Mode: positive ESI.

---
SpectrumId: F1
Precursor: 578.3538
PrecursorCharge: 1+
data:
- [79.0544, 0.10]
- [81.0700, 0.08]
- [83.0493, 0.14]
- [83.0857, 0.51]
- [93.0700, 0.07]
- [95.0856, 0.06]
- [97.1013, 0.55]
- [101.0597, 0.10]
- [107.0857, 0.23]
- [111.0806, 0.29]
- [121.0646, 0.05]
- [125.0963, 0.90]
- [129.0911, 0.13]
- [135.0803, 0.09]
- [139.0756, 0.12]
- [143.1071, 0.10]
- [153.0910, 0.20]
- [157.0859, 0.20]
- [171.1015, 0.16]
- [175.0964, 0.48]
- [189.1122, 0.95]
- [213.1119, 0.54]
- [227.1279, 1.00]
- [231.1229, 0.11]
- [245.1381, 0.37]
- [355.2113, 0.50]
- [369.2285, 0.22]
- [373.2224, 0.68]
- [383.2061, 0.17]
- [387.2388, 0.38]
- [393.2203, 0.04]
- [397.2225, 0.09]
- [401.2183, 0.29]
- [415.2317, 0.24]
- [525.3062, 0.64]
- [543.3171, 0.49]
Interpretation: Precursor loses H2O + NH3 to 543.3171. Best ion formula, uncertain: C28H52NO11+. Elutes at 4.9 min.

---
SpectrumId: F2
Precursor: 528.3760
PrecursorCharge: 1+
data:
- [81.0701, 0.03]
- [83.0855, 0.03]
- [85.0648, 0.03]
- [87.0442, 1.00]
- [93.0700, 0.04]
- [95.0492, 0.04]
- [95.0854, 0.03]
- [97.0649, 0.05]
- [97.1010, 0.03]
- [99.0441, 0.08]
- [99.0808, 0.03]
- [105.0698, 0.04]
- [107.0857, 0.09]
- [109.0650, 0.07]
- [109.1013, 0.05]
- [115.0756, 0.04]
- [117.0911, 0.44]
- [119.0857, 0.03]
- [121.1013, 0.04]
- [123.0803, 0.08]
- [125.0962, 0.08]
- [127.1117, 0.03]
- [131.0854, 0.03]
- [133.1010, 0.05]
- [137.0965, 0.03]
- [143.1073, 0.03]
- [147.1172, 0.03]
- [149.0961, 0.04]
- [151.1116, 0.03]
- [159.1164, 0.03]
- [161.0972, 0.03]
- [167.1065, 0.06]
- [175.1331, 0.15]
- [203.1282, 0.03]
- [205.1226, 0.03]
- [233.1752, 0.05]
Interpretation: Low-mass fragments fit 117.0911 C6H13O2+, 107.0857 C8H11+, 87.0442 C4H7O2+. Formula candidates: C25H54NO10+ (100% of fragment height). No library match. Elutes at 5.0 min.

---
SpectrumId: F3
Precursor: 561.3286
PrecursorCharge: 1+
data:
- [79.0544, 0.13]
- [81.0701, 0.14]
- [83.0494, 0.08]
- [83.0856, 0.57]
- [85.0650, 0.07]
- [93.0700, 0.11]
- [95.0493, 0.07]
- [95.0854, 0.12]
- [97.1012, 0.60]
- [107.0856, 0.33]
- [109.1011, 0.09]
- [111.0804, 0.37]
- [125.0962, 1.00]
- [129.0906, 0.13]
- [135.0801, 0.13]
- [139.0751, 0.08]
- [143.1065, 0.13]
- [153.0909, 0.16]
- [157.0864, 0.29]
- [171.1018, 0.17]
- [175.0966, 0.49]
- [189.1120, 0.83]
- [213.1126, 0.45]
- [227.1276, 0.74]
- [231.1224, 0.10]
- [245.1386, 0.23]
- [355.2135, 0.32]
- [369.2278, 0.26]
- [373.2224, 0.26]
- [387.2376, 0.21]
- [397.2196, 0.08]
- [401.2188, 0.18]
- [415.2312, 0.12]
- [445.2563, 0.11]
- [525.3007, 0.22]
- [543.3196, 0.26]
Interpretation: Best ion formula, uncertain: C28H49O11+. Elutes at 4.9 min.

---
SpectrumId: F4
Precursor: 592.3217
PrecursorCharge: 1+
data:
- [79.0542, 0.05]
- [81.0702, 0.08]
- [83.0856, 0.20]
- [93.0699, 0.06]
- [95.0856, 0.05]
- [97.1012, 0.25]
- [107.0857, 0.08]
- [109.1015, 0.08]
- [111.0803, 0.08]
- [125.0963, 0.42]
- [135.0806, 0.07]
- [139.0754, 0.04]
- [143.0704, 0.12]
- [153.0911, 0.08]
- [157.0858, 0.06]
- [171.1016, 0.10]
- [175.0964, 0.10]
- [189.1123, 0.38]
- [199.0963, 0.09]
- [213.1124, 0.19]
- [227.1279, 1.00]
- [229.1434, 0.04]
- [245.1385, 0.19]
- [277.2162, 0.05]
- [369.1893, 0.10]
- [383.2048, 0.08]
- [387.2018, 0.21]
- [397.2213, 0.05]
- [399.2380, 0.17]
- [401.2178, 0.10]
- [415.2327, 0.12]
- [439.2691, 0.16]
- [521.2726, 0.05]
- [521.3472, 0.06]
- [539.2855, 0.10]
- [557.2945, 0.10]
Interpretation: Low-mass fragments fit 125.0963 C8H13O+, 97.1012 C7H13+, 83.0856 C6H11+. No confident formula. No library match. Elutes at 4.9 min.

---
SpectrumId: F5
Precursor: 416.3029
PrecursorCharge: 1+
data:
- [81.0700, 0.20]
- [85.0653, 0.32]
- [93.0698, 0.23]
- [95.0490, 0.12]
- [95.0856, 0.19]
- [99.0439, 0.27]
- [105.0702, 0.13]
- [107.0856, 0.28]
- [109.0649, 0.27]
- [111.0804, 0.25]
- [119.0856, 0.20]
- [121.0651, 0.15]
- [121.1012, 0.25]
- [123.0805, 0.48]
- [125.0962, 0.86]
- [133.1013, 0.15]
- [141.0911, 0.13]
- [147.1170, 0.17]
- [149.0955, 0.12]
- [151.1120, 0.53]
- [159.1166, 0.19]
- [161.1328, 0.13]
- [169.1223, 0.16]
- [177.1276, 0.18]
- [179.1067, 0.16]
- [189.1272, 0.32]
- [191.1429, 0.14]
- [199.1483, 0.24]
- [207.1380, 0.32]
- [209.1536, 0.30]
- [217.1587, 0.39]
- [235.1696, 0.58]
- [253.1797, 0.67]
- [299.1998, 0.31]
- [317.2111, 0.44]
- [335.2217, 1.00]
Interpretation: Low-mass fragments fit 151.1120 C10H15O+, 125.0962 C8H13O+, 123.0805 C8H11O+. No confident formula. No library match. Elutes at 4.8 min.

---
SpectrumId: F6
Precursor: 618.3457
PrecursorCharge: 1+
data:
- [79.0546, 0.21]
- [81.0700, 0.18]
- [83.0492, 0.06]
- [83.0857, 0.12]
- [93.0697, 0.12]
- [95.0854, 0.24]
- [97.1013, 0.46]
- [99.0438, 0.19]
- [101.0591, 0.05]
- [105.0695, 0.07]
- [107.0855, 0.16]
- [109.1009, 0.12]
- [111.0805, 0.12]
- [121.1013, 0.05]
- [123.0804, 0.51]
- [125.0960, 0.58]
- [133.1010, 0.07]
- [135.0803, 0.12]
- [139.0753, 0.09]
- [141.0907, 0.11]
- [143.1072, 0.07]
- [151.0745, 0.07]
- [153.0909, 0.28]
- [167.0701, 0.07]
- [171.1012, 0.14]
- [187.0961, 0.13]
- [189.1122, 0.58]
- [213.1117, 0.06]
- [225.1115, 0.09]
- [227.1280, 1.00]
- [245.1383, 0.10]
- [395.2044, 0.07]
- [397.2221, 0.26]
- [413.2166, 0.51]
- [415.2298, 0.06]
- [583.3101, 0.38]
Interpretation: Precursor loses H2O + NH3 to 583.3101. Low-mass fragments fit 125.0960 C8H13O+, 123.0804 C8H11O+, 97.1013 C7H13+. No confident formula. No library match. Elutes at 5.1 min.

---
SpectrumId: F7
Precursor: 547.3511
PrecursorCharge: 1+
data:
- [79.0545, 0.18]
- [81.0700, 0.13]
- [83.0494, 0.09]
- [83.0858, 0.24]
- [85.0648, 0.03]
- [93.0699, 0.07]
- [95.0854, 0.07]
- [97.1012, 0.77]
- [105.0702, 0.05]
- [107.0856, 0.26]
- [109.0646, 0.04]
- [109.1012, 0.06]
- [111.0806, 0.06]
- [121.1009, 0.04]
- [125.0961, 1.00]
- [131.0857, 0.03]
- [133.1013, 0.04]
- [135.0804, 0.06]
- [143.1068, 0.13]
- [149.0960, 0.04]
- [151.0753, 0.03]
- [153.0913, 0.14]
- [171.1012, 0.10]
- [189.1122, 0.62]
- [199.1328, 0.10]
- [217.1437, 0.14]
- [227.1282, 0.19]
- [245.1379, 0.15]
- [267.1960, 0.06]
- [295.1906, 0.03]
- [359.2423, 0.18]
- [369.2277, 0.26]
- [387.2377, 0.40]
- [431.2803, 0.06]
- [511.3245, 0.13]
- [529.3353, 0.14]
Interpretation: C28H51O10+; most likely C28H50O10 as [M+H]+. No structure assigned. Confidence 0.83. Elutes at 5.0 min.

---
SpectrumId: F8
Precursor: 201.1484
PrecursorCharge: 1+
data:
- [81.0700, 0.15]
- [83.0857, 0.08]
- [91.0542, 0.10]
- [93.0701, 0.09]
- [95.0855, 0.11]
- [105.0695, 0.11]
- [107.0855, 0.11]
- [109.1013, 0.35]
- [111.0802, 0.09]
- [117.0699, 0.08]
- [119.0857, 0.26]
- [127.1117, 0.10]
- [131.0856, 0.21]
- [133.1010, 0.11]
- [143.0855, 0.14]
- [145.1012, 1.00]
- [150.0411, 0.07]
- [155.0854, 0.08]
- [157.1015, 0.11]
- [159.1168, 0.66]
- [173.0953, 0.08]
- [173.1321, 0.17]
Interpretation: Ion formula C11H21O3+; adduct and structure open. A better scan would help confirm this. Elutes at 4.8 min.

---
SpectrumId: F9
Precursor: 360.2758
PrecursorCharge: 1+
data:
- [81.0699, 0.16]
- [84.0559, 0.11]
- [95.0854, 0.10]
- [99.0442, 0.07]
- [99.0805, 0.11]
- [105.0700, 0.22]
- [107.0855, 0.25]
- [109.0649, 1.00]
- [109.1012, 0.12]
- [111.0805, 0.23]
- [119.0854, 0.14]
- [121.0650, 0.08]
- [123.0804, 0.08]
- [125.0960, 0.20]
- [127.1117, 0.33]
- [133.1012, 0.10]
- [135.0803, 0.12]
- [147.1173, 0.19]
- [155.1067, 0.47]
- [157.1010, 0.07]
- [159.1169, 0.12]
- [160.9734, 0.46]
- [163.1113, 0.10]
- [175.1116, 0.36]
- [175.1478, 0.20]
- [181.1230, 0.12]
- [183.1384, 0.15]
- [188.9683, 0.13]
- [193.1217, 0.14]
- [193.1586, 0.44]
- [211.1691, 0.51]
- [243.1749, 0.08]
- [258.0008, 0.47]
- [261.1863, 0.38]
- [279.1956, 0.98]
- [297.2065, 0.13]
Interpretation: Low-mass fragments fit 155.1067 C9H15O2+, 127.1117 C8H15O+, 109.0649 C7H9O+. Formula candidates: C19H38NO5+ (83% of fragment height). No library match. Elutes at 4.9 min.

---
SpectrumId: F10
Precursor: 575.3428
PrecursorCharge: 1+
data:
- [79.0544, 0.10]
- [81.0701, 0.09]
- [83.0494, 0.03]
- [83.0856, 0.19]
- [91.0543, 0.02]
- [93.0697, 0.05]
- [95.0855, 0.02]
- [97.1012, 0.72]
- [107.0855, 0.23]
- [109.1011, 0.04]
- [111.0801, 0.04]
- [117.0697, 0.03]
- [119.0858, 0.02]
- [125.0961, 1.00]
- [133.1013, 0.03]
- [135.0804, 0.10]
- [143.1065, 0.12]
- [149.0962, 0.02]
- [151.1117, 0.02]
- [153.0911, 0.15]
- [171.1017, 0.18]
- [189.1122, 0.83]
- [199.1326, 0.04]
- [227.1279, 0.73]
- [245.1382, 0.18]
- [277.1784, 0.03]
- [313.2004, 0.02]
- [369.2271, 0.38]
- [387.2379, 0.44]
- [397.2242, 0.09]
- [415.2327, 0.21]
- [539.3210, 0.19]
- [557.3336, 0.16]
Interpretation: Precursor loses H2O to 557.3336, 2 H2O to 539.3210. Fragments: 227.1279 C12H19O4+, 189.1122 C9H17O4+, 125.0961 C8H13O+, 97.1012 C7H13+. Best ion formula, uncertain: C29H51O11+. Elutes at 5.1 min.

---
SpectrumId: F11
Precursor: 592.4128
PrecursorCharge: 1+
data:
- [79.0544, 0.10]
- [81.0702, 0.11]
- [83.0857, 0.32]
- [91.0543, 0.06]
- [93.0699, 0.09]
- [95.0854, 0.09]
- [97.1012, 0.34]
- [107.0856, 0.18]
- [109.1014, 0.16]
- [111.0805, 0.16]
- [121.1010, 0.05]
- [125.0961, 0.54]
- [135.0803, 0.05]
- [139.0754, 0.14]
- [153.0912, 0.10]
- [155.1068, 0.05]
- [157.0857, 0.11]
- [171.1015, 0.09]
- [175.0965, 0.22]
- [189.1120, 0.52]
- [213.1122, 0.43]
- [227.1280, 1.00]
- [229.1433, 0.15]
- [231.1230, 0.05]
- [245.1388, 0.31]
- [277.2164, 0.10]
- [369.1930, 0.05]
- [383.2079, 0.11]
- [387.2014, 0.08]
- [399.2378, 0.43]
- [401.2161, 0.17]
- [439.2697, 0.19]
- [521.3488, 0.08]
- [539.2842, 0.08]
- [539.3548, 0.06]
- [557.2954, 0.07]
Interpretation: Low-mass fragments fit 125.0961 C8H13O+, 97.1012 C7H13+, 83.0857 C6H11+. No confident formula. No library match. Elutes at 4.8 min.

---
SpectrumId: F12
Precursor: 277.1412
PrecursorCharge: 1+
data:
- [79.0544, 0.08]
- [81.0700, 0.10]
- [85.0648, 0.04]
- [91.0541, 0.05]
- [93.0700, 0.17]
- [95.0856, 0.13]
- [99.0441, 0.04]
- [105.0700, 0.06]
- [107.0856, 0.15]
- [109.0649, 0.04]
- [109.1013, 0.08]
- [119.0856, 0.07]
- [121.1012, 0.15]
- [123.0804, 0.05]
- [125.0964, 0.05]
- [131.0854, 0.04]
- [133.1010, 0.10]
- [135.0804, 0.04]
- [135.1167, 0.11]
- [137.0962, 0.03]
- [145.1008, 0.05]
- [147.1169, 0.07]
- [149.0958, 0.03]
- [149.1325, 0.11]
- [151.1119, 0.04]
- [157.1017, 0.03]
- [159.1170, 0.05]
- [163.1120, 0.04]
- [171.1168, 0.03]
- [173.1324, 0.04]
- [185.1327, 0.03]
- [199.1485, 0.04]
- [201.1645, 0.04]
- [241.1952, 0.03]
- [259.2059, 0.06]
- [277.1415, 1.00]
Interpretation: C14H22NaO4+; most likely C14H22O4 as [M+Na]+. No structure assigned. Confidence 0.81. Elutes at 4.9 min.

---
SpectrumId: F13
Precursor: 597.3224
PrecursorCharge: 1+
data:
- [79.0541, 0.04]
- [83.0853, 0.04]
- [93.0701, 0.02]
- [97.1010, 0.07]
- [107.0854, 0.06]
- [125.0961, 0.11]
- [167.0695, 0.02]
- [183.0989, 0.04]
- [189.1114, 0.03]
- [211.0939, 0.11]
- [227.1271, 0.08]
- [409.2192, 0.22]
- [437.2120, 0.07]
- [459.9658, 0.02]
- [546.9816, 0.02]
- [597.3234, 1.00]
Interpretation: Main product ions: 409.2192 C20H34NaO7+, 211.0939 C9H16NaO4+, 125.0961 C8H13O+. Best ion formula, uncertain: C29H50NaO11+. Elutes at 5.1 min.

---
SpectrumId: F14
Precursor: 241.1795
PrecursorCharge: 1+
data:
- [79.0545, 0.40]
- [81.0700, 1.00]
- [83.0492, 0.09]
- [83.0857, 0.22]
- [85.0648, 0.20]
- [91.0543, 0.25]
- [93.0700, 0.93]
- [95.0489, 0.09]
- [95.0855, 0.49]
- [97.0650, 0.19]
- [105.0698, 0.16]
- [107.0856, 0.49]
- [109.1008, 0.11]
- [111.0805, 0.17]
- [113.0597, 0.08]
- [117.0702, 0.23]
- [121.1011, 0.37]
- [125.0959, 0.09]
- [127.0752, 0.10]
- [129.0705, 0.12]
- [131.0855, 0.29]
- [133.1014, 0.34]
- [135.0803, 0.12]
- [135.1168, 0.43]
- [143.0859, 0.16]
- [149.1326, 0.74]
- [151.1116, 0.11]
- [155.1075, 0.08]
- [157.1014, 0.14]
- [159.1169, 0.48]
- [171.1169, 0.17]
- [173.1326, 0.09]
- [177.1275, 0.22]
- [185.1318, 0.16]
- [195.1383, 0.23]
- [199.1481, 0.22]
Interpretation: Precursor loses C2H6O to 195.1383. A weak lead: FA 12:2;O ethyl ester, C14H24O3, [M+H]+. Confidence 0.58. Elutes at 5.1 min.

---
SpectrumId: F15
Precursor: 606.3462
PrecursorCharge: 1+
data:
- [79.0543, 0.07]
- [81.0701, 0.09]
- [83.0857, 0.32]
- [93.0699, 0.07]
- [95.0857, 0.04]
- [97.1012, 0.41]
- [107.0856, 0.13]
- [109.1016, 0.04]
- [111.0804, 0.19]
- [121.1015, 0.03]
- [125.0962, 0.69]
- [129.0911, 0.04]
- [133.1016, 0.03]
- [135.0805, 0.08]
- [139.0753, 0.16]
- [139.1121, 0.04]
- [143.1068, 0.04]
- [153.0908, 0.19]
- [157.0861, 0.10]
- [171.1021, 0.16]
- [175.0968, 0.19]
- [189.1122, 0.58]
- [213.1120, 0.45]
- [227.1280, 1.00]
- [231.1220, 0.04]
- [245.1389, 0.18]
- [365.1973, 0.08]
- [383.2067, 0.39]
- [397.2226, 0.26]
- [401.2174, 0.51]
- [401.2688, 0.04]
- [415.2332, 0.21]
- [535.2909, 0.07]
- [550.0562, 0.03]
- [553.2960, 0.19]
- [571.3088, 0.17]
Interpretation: Precursor loses H2O + NH3 to 571.3088. Best ion formula, uncertain: C29H52NO12+. Elutes at 5.1 min.

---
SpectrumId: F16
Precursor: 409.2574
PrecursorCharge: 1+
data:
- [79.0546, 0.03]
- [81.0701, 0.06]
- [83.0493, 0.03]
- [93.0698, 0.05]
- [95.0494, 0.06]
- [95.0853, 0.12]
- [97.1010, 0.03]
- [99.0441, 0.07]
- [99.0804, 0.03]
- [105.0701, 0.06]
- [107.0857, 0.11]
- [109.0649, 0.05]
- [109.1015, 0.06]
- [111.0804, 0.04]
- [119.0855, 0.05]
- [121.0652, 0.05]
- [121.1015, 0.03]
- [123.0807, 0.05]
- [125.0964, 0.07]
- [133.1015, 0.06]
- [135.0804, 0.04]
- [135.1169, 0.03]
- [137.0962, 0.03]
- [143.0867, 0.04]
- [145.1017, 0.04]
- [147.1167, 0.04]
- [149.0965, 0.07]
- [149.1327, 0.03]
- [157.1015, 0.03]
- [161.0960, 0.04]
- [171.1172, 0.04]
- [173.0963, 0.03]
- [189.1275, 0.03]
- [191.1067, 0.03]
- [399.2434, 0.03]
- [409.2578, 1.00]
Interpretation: Best ion formula, uncertain: C23H37O6+. A better scan would help confirm this. Confidence 0.83. Elutes at 4.9 min.

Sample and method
Organism listed for the study: Homo sapiens
Mass spectrometer: Q Exactive
Extract: ethanol
Setting: house
Material: surface swab
Study: Homechem LCMS data
